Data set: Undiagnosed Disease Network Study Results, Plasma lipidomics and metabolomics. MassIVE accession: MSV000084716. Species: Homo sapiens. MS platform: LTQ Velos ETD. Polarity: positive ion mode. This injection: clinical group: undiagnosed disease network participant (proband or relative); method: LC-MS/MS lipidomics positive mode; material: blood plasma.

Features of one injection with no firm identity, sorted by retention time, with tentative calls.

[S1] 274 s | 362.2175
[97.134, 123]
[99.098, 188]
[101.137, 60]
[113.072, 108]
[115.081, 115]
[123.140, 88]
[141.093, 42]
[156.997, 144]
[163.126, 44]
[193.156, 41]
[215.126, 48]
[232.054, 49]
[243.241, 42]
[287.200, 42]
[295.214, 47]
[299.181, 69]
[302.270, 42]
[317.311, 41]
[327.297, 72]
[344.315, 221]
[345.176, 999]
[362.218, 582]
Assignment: Ion formula probably C17H32NO7+. A better scan would help confirm this.

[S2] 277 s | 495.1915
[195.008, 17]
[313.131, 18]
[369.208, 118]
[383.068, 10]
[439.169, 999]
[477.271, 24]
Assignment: Formula candidates: C25H32N2NaO5S+ (92% of fragment height). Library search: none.

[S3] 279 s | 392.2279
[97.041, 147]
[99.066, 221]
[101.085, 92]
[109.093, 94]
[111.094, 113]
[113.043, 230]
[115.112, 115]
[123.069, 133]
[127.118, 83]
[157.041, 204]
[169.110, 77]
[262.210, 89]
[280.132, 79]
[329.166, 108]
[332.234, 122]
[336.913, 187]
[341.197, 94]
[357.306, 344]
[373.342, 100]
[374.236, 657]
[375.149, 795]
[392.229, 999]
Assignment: By mass alone: 115.112 C7H15O+, 99.066 C3H7N4+. No formula scored well. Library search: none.
